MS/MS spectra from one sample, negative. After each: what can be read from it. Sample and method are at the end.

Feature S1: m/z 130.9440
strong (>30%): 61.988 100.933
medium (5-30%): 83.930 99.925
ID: Likely inorganic or metal-containing ion. (p = 0.80). Eluted at 488 s. Collision energy 35.

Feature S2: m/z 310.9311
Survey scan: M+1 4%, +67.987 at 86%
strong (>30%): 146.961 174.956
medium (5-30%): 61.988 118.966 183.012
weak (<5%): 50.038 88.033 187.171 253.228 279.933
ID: Likely inorganic or metal-containing ion. (p = 0.80). Eluted at 488 s. Collision energy 35.

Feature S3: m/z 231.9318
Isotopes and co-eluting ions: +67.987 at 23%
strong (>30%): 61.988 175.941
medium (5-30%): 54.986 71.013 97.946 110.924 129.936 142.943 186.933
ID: Likely inorganic or metal-containing ion. (p = 0.80). Eluted at 488 s. Collision energy 35.

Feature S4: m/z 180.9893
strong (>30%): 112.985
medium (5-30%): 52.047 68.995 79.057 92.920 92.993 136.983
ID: Likely inorganic or metal-containing ion. (p = 0.80) The spectrum may be mixed. Eluted at 488 s. Collision energy 35.

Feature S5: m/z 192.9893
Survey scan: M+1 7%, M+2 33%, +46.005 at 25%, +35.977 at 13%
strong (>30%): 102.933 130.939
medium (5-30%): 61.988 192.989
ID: Likely inorganic or metal-containing ion. A better scan would help confirm this. (p = 0.78). Eluted at 488 s. Collision energy 35.

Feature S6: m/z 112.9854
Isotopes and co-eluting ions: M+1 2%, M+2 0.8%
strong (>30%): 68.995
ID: [M-H]- of C2HF3O2, probably Trifluoroacetic acid, O=C(O)C(F)(F)F. Likely class: Carboxylic acids and derivatives. (p = 0.81). Eluted at 489 s. Collision energy 35.
Annotated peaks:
  68.995 CF3- (CO2 lost)
Candidates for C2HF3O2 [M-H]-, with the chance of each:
  Trifluoroacetic acid, O=C(O)C(F)(F)F (81%)
  something else (19%)

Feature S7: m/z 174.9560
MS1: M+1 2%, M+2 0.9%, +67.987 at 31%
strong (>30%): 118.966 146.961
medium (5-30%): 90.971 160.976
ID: Probably not a sample metabolite as such: calcium adduct ion, CaC3H3O6-. (p = 0.89). Eluted at 489 s. Collision energy 35.

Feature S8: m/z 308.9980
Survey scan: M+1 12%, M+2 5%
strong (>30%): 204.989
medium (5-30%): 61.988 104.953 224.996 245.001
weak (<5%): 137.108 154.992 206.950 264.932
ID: Best ion formula, uncertain: C7H5F7NaO4-. This ion alone may not settle the call. (p = 0.86). Eluted at 489 s. Collision energy 35.
Annotated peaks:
  245.001 C6H4F6NaO2- (CHFO2 lost)
  224.996 C6H3F5NaO2- (CH2F2O2 lost)

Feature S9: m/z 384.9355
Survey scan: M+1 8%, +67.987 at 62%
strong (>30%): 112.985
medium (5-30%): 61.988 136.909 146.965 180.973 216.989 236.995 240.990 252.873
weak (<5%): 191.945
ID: Probably not a sample metabolite as such: salt cluster ion, C6O6F9Na2-. (p = 0.96). Eluted at 490 s. Collision energy 35.

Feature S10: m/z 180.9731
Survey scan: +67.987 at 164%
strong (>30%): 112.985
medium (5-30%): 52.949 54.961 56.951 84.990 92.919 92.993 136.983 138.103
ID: [M-H+HCOONa]- of C2HF3O2, probably Trifluoroacetic acid, O=C(O)C(F)(F)F. Likely class: Carboxylic acids and derivatives. This ion alone may not settle the call. (p = 0.75). Eluted at 491 s. Collision energy 35.
Annotated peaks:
  136.983 C2HF3NaO2- (CO2 lost)
  112.985 C2F3O2- (CHNaO2 lost)
  84.990 CF3O- (C2HNaO3 lost)

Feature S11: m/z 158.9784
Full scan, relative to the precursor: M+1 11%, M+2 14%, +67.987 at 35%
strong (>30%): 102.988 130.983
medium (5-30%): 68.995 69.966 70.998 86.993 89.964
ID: Probably not a sample metabolite as such: magnesium adduct ion, MgC3H3O6-. (p = 0.86). Eluted at 491 s. Collision energy 35.

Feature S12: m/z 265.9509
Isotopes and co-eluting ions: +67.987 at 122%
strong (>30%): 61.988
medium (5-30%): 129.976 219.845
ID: Probably not a sample metabolite as such: salt cluster ion, C3H3NO9Na3-. (p = 0.97). Eluted at 492 s. Collision energy 35.

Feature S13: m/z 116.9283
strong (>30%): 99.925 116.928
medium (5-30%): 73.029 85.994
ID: Likely inorganic or metal-containing ion. A better scan would help confirm this. (p = 0.78). Eluted at 492 s. Collision energy 35.

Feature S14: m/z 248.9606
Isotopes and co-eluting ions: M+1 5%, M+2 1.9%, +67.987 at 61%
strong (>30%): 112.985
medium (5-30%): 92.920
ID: Likely inorganic or metal-containing ion. (p = 0.65). Eluted at 492 s. Collision energy 35.

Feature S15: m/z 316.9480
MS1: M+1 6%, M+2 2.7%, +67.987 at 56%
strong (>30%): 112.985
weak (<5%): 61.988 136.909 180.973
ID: Likely inorganic or metal-containing ion. (p = 0.80). Eluted at 493 s. Collision energy 35.

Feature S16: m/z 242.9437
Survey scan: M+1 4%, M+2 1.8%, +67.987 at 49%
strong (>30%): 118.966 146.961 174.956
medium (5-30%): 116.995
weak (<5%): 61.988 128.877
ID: Likely inorganic or metal-containing ion. A better scan would help confirm this. (p = 0.78). Eluted at 493 s. Collision energy 35.

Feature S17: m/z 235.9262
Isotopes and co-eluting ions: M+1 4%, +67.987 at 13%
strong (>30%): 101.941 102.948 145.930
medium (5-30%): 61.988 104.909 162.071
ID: Likely inorganic or metal-containing ion. (p = 0.80). Eluted at 493 s. Collision energy 35.

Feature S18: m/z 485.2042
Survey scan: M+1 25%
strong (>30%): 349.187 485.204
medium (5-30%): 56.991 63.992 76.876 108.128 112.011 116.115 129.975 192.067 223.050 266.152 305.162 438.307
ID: Ion C24H29N4O7-, likely [M-H]- of C24H30N4O7; structure open. Likely class: Benzene and substituted derivatives. A better scan would help confirm this. (p = 0.92). Eluted at 493 s. Collision energy 35.
Annotated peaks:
  485.204 C24H29N4O7- precursor
  349.187 C17H25N4O4-
  266.152 C15H22O4-•
  223.050 C13H7N2O2-
  192.067 C10H10NO3-
Candidates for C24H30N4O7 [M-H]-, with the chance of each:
  CC1OC(c2cccc(O)c2O)=NC1C(=O)NCCCNCCCNC(=O)c1cccc(O)c1O (in silico) (20%)
  CC1OC(c2ccc(O)c(O)c2)=NC1C(=O)NCCCNCCCNC(=O)c1cccc(O)c1O (5%)
  something else (75%)

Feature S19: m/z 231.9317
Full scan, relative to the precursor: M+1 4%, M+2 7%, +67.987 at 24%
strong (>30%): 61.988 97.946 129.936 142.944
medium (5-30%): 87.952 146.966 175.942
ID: Likely inorganic or metal-containing ion. (p = 0.80). Eluted at 493 s. Collision energy 35.

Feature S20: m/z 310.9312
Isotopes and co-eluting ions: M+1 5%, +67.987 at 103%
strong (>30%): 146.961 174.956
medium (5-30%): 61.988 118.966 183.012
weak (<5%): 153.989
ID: Likely inorganic or metal-containing ion. (p = 0.80). Eluted at 493 s. Collision energy 35.

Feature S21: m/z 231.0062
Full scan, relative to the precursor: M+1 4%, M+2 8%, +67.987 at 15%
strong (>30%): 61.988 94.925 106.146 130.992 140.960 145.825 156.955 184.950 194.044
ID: Likely inorganic or metal-containing ion. (p = 0.80). Eluted at 493 s. Collision energy 35.

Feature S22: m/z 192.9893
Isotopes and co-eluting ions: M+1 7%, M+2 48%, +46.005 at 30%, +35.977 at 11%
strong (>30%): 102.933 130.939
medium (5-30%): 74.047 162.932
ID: Likely inorganic or metal-containing ion. (p = 0.65). Eluted at 493 s. Collision energy 35.

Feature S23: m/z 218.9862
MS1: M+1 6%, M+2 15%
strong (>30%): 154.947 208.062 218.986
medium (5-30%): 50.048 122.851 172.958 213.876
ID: Likely inorganic or metal-containing ion. (p = 0.65). Eluted at 494 s. Collision energy 35.

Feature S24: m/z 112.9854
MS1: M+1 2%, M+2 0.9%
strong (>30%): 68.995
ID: [M-H]- of C2HF3O2, probably Trifluoroacetic acid, O=C(O)C(F)(F)F. Likely class: Carboxylic acids and derivatives. (p = 0.81). Eluted at 494 s. Collision energy 35.
Annotated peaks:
  68.995 CF3- (CO2 lost)
Candidates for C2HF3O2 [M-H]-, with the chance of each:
  Trifluoroacetic acid, O=C(O)C(F)(F)F (81%)
  something else (19%)

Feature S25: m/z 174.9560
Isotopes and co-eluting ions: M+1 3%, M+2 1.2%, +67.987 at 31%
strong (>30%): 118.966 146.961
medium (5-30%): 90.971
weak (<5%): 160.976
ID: Probably not a sample metabolite as such: calcium adduct ion, CaC3H3O6-. (p = 0.89). Eluted at 494 s. Collision energy 35.

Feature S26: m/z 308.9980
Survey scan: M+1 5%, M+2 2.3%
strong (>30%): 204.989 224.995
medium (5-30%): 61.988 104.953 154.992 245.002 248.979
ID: Ion C7H5F7NaO4-, likely [M-H+HCOONa]- of C6H5F7O2; structure open. This ion alone may not settle the call. (p = 0.89). Eluted at 495 s. Collision energy 35.
Annotated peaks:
  248.979 C7F7O2- (H5NaO2 lost)
  245.002 C6H4F6NaO2- (CHFO2 lost)
  224.995 C6H3F5NaO2- (CH2F2O2 lost)

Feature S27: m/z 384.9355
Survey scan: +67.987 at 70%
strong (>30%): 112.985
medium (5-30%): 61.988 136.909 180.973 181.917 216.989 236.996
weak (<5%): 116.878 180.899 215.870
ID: Probably not a sample metabolite as such: salt cluster ion, C6O6F9Na2-. (p = 0.94). Eluted at 495 s. Collision energy 35.

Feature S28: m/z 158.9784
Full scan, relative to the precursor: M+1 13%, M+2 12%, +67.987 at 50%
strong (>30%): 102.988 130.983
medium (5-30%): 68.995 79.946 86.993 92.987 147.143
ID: Probably not a sample metabolite as such: magnesium adduct ion, MgC3H3O6-. A better scan would help confirm this. (p = 0.84). Eluted at 496 s. Collision energy 35.

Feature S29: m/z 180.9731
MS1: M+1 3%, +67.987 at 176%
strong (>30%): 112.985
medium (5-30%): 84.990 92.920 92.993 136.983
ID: Likely inorganic or metal-containing ion. A better scan would help confirm this. (p = 0.78). Eluted at 496 s. Collision energy 35.

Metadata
Organism: Vibrio cholerae
Instrument: Thermo Fusion Orbitrap
Sample: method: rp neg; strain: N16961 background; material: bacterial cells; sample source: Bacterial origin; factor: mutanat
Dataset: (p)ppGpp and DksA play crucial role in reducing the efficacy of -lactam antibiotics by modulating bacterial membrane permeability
